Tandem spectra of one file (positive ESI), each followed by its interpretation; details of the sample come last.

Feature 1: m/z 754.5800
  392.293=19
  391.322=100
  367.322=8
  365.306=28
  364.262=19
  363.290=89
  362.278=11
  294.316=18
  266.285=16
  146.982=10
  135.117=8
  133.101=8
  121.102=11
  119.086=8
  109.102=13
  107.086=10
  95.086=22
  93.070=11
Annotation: Small ions: 135.117 C10H15+, 133.101 C10H13+, 121.102 C9H13+, 119.086 C9H11+, 109.102 C8H13+, 107.086 C8H11+, 95.086 C7H11+, 93.070 C7H9+. Ranked ion formulas (unconfirmed): C43H80NO9+ (score 0.36, explains 92%); C41H81NNaO9+ (score 0.31, explains 93%). Eluted at 58.6 min.

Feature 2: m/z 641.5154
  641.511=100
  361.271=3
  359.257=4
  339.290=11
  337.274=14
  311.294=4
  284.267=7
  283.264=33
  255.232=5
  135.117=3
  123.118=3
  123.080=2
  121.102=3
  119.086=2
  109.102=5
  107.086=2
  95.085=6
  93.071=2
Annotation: Ion C39H70NaO5+, likely [M+Na]+ of C39H70O5; structure open. Eluted at 58.6 min.
Annotated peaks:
- 93.071: C7H9+
- 95.085: C7H11+
- 107.086: C8H11+
- 109.102: C8H13+
- 119.086: C9H11+
- 121.102: C9H13+
- 123.080: C8H11O+
- 123.118: C9H15+
- 135.117: C10H15+
- 255.232: C16H31O2+
- 283.264: C18H35O2+
- 311.294: C20H39O2+
- 337.274: C21H37O3+
- 339.290: C21H39O3+
- 359.257: C21H36NaO3+
- 361.271: C21H38NaO3+
- 641.511: precursor

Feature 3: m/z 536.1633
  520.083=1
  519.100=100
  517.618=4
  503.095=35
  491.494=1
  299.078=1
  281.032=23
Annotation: Likely siloxane background ion. A better scan would help confirm this. Eluted at 59.2 min.

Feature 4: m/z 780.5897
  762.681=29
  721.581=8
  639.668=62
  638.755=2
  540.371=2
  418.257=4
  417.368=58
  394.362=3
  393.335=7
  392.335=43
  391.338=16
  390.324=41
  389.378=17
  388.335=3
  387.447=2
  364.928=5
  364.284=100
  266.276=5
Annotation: Probably PE O-40:5, C45H82NO7P, as [M+H]+. Eluted at 59.3 min.

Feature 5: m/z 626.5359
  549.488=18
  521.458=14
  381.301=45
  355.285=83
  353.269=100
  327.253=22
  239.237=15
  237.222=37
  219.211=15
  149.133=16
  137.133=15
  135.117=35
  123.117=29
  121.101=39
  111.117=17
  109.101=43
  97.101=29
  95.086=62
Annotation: Best ion formula, uncertain: C37H72NO6+. Eluted at 59.6 min.
Annotated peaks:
- 95.086: C7H11+
- 97.101: C7H13+
- 109.101: C8H13+
- 111.117: C8H15+
- 121.101: C9H13+
- 123.117: C9H15+
- 135.117: C10H15+
- 137.133: C10H17+
- 149.133: C11H17+
- 219.211: C16H27+
- 237.222: C16H29O+
- 239.237: C16H31O+
- 327.253: C19H35O4+
- 353.269: C21H37O4+
- 355.285: C21H39O4+
- 381.301: C23H41O4+
- 521.458: C33H61O4+
- 549.488: C35H65O4+ loss of C2H7NO2

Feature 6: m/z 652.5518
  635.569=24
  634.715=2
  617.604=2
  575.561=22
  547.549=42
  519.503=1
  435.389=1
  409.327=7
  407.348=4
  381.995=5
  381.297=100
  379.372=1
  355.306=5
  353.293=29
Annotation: Best ion formula, uncertain: C39H74NO6+. Eluted at 60.0 min.

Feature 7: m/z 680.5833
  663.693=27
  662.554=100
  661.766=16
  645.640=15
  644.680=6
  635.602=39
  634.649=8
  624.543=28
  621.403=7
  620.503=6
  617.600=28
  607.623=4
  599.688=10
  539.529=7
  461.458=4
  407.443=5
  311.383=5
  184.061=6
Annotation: Likely inorganic or metal-containing ion. Eluted at 60.2 min.

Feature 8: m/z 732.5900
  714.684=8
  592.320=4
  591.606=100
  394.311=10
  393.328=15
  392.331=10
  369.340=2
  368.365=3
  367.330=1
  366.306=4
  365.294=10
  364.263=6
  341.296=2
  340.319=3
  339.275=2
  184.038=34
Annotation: Best ion formula, uncertain: C41H83NO7P+. A better scan would help confirm this. Eluted at 60.8 min.

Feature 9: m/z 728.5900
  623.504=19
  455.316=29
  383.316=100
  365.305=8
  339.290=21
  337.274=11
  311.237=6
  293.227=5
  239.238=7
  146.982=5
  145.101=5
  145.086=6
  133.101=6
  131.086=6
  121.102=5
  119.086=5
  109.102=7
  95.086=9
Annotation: Small ions: 145.101 C11H13+, 145.086 C7H13O3+, 133.101 C10H13+, 131.086 C10H11+, 109.102 C8H13+, 95.086 C7H11+. Eluted at 61.8 min.

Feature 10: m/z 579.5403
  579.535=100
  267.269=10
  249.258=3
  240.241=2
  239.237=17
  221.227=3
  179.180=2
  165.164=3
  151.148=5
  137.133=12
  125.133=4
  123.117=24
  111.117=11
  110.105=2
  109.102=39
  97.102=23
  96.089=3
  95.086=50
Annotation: Small ions: 165.164 C12H21+, 151.148 C11H19+, 137.133 C10H17+, 125.133 C9H17+, 123.117 C9H15+, 111.117 C8H15+, 109.102 C8H13+, 97.102 C7H13+, 95.086 C7H11+. Eluted at 62.5 min.

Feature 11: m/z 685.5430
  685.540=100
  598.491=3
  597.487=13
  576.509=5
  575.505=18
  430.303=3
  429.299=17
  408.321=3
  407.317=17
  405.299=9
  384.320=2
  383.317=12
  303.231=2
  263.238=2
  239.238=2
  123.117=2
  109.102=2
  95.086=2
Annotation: Small ions: 123.117 C9H15+, 109.102 C8H13+, 95.086 C7H11+. Eluted at 62.7 min.

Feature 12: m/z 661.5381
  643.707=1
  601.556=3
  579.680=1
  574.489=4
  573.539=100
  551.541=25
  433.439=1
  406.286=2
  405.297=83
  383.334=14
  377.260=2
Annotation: Composition C39H74NaO6+; not identified further. A better scan would help confirm this. Eluted at 64.1 min.

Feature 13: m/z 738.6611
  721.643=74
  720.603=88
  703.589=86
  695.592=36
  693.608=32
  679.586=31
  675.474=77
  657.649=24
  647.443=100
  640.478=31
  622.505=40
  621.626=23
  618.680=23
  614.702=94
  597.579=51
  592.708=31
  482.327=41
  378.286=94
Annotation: Best ion formula, uncertain: C45H88NO6+. Eluted at 64.1 min.

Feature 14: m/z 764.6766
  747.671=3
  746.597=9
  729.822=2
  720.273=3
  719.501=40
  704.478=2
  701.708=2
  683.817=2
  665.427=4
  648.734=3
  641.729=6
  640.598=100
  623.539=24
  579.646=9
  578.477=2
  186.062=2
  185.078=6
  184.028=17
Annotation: Best ion formula, uncertain: C47H90NO6+. Eluted at 64.3 min.

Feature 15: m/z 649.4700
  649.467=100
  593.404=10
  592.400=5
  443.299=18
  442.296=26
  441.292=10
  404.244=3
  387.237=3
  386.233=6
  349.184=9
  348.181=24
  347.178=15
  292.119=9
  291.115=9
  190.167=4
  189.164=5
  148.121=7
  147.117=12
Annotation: Small ions: 147.117 C11H15+. Eluted at 64.7 min.

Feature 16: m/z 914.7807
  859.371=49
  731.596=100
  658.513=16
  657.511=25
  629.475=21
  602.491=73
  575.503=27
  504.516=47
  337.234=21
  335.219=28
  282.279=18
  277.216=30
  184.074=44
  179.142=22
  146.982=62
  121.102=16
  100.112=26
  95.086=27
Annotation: Small ions: 121.102 C9H13+, 100.112 C6H14N+, 95.086 C7H11+. Eluted at 65.1 min.

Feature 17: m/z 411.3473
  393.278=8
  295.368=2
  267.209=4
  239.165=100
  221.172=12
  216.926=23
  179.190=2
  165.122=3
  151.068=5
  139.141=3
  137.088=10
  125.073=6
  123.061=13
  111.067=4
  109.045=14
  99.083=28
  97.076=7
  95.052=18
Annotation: Composition C25H47O4+; not identified further. A better scan would help confirm this. Eluted at 65.8 min.

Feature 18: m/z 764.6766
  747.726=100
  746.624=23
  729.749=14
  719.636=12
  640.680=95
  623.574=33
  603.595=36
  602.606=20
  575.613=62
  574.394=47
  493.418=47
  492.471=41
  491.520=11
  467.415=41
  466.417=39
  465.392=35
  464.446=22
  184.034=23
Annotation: Best ion formula, uncertain: C47H90NO6+. Eluted at 65.9 min.

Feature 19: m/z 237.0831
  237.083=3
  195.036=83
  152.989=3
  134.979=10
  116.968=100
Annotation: Likely calcium adduct ion: CaC8H21O3S+. Eluted at 66.1 min.

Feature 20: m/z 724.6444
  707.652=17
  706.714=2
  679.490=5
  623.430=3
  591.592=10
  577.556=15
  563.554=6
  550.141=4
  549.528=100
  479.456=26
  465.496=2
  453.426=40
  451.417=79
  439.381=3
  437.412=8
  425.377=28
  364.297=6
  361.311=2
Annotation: Composition C44H86NO6+; not identified further. A better scan would help confirm this. Eluted at 66.3 min.

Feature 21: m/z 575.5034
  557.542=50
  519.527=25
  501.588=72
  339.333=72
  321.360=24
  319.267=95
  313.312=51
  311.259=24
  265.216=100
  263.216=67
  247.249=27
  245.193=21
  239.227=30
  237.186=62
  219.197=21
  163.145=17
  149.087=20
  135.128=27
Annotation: Best ion formula, uncertain: C37H67O4+. Eluted at 66.3 min.

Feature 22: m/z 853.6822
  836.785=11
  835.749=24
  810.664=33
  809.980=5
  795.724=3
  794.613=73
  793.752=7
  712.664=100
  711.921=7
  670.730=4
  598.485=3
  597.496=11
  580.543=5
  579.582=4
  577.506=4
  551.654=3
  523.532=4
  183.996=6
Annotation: Mass differences fit C3H9N to 794.613, C2H8NO4P to 712.664. Eluted at 66.9 min.

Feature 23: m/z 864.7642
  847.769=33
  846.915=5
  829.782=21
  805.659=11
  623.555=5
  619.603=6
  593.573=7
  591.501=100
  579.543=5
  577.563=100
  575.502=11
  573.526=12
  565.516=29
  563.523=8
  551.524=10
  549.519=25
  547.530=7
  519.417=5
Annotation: Best ion formula, uncertain: C53H102NO7+. A better scan would help confirm this. Eluted at 67.4 min.

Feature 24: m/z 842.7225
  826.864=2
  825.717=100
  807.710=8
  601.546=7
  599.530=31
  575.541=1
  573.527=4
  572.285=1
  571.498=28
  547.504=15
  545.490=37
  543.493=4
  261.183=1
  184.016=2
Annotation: Best ion formula, uncertain: C53H96NO6+. Eluted at 67.6 min.

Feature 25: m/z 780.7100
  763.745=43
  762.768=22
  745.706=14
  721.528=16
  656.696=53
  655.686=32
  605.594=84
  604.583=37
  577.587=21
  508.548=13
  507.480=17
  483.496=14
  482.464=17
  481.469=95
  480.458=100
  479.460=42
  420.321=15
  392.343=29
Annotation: Composition C48H94NO6+; not identified further. A better scan would help confirm this. Eluted at 67.7 min.

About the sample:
Organism: Mus musculus
MS platform: LTQ Orbitrap Velos
Preparation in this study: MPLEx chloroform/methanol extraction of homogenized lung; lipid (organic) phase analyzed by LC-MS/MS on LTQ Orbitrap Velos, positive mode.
This injection: material: lung; method: lipidomics LC-MS/MS positive mode, LTQ Orbitrap Velos; time: 1 days
Study: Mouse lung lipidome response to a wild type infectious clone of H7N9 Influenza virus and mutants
